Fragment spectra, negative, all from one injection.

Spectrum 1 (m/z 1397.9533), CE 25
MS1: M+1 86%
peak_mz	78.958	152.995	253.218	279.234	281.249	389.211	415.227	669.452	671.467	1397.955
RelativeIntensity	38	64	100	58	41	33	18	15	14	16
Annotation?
A weak lead: CL 68:5, C77H140O17P2, [M-H]-. This scan alone may not settle the call. tR 16.2 min.

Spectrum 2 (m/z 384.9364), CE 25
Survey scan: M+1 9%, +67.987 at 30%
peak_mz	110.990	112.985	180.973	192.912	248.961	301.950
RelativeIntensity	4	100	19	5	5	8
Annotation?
Probably not a sample metabolite as such: salt cluster ion, C6O6F9Na2-. tR 16.2 min.

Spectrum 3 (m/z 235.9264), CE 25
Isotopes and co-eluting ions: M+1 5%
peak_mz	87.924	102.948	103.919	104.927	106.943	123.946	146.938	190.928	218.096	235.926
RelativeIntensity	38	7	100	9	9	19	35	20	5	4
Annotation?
Reads as inorganic or metal-containing ion. tR 16.0 min.

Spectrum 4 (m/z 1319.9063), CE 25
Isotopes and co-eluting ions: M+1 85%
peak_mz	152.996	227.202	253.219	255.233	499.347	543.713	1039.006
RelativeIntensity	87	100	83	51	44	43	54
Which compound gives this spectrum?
A weak lead: CL 62:2, C71H134O17P2, [M-H]-. tR 16.0 min.

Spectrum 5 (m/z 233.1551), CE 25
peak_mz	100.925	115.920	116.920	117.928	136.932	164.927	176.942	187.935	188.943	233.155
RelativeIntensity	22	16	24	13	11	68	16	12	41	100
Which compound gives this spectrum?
Reads as inorganic or metal-containing ion. The spectrum may be mixed. tR 16.1 min.

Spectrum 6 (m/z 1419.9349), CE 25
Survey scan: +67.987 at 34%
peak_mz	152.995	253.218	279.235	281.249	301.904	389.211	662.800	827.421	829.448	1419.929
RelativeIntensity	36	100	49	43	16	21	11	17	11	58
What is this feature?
Ion formula probably C77H138NaO17P2-. Another ion of the same compound would help confirm this. tR 16.2 min.

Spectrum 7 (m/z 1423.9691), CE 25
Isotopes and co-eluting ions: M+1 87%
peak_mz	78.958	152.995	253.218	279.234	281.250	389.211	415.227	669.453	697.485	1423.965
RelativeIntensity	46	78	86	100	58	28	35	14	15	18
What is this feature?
Fragment formulas: 279.234 C18H31O2-, 253.218 C16H29O2-. Ion formula probably C79H141O17P2-. tR 16.2 min.

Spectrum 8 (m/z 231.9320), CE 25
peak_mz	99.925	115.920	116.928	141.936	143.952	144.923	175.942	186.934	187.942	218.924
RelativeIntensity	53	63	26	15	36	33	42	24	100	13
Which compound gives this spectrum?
Reads as inorganic or metal-containing ion. tR 16.2 min.

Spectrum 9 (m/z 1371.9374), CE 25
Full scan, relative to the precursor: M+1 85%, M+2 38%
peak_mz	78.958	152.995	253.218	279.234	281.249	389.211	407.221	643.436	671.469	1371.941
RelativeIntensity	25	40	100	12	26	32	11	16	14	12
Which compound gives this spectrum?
Ion formula probably C75H137O17P2-. tR 16.1 min.

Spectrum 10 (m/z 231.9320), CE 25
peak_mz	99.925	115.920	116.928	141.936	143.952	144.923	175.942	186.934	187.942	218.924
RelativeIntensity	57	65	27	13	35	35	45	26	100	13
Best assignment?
Reads as inorganic or metal-containing ion. tR 16.0 min.

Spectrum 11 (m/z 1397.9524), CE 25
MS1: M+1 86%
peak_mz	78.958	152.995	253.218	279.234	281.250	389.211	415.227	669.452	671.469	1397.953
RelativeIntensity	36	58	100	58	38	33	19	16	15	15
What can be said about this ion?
A weak lead: CL 68:5, C77H140O17P2, [M-H]-. This scan alone may not settle the call. tR 16.1 min.

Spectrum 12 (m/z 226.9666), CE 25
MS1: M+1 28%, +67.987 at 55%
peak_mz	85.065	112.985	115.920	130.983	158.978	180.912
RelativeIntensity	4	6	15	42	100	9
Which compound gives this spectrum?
Reads as inorganic or metal-containing ion. tR 16.1 min.

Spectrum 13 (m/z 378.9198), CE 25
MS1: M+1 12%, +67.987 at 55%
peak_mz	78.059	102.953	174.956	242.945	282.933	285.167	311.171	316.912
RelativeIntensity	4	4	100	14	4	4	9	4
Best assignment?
Reads as inorganic or metal-containing ion. This scan alone may not settle the call. tR 16.1 min.

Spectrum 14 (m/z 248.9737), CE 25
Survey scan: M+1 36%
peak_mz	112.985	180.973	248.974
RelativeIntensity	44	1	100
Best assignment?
Reads as inorganic or metal-containing ion. This scan alone may not settle the call. tR 16.1 min.

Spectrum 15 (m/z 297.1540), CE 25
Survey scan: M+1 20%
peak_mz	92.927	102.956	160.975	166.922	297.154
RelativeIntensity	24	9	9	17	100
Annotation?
Reads as inorganic or metal-containing ion. tR 16.2 min.

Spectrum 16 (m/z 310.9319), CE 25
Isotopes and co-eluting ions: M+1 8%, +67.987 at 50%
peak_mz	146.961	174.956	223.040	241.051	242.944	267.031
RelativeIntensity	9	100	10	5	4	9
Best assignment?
Reads as inorganic or metal-containing ion. tR 16.0 min.

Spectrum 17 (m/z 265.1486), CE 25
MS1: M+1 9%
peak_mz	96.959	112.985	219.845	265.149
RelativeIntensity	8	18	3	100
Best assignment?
Ion formula probably C12H25O4S-. tR 16.1 min.

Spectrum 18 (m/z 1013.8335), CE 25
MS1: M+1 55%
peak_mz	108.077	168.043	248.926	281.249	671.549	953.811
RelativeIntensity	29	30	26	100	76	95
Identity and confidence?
Losses from the precursor: C2H4O2 to 953.811. C58H114N2O9P-; most likely C57H113N2O7P as [M+HCOO]-. No structure assigned. Class: Sphingolipids. This scan alone may not settle the call. tR 16.0 min.
Chance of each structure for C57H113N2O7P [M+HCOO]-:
- 0.17 CCCCCCCCCCCCCC=CC(OC(=O)CCCCCCCCCCCCCCCCC)C(COP(=O)([O-])OCC[N+](C)(C)C)NC(=O)CCCCCCCCCCCCCCC
- 0.08 CCCCCCCCCCCC=CC(OC(=O)CCCCCCCCCCCCCCCCC)C(COP(=O)([O-])OCC[N+](C)(C)C)NC(=O)CCCCCCCCCCCCCCCCC
- 0.75 none of these

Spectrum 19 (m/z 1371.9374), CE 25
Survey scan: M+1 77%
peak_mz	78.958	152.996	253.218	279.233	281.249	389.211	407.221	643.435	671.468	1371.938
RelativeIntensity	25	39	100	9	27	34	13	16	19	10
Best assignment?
Ion formula probably C75H137O17P2-. tR 16.2 min.

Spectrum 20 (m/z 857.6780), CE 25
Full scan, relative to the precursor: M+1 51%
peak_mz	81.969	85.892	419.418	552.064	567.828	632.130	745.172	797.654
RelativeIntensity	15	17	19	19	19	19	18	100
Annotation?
Probably SM 41:2;O2, C46H91N2O6P, as [M+CH3COO]-. tR 16.2 min.

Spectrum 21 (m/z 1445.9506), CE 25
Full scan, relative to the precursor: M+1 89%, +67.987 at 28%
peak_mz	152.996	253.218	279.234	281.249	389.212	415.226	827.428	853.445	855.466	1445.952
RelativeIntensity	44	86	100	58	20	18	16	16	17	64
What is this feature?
Ion formula probably C79H140NaO17P2-. Another ion of the same compound would help confirm this. tR 16.2 min.

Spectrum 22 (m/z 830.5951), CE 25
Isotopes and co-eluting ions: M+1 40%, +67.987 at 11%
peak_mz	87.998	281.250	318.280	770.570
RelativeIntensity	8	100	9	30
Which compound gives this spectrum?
C45H85NO10P-; most likely C44H84NO8P as [M+HCOO]-. No structure assigned. Class: Glycerophospholipids. tR 16.2 min.

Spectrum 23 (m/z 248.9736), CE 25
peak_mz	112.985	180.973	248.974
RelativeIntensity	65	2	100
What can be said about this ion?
Reads as inorganic or metal-containing ion. This scan alone may not settle the call. The spectrum may be mixed. tR 16.2 min.

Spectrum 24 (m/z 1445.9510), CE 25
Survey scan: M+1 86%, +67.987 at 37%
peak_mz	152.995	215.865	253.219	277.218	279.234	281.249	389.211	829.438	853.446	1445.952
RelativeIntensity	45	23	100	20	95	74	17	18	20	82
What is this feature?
Ion formula probably C79H140NaO17P2-. Another ion of the same compound would help confirm this. tR 16.3 min.

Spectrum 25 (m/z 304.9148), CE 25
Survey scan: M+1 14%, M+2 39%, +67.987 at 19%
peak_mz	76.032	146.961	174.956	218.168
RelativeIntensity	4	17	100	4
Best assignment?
Reads as inorganic or metal-containing ion. tR 16.0 min.

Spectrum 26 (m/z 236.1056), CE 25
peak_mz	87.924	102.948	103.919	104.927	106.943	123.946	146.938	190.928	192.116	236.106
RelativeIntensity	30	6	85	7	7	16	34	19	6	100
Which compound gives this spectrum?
Reads as inorganic or metal-containing ion. The spectrum may be mixed. tR 16.1 min.

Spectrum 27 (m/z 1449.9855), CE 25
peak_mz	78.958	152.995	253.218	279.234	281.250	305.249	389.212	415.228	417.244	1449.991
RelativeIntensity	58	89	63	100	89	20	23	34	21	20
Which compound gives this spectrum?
Ion formula probably C81H143O17P2-. Class: Glycerophospholipids. tR 16.3 min.

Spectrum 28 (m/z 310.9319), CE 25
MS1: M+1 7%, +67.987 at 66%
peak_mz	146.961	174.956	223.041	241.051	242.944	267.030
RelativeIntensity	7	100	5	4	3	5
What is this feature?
Reads as inorganic or metal-containing ion. tR 16.2 min.

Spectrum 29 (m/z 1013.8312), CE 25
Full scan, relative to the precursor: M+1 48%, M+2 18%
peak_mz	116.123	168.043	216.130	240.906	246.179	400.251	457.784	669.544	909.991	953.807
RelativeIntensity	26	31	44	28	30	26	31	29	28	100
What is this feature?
Ion formula probably C58H114N2O9P-. This scan alone may not settle the call. tR 16.2 min.

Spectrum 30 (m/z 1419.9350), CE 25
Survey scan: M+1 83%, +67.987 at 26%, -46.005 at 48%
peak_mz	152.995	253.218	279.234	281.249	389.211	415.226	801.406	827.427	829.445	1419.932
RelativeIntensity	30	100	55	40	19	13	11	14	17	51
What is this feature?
Ion formula probably C77H138NaO17P2-. Class: Glycerophospholipids. Another ion of the same compound would help confirm this. tR 16.1 min.

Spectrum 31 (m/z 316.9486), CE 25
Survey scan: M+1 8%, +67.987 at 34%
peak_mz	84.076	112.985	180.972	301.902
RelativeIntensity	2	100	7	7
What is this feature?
Reads as inorganic or metal-containing ion. tR 16.1 min.

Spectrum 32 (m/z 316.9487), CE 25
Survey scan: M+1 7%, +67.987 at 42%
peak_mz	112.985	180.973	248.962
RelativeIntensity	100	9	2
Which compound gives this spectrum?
Probably not a sample metabolite as such: salt cluster ion, C5HO6F6Na2-. tR 16.2 min.

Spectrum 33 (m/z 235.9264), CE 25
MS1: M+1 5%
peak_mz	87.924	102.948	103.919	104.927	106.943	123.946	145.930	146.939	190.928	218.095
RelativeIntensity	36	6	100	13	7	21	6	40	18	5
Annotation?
Reads as inorganic or metal-containing ion. tR 16.1 min.

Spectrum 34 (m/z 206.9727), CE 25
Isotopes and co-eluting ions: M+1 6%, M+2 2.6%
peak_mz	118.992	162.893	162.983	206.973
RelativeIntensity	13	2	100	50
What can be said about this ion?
Reads as inorganic or metal-containing ion. tR 16.2 min.

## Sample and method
Source: Homo sapiens
Mass spectrometer: ABI Sciex 6600 TripleTOF
Study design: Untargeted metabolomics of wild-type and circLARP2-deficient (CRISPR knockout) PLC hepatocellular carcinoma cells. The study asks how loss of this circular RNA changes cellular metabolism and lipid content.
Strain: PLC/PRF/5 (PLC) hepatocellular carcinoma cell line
Material: Cultured cells
Genotype: wild type
Sample: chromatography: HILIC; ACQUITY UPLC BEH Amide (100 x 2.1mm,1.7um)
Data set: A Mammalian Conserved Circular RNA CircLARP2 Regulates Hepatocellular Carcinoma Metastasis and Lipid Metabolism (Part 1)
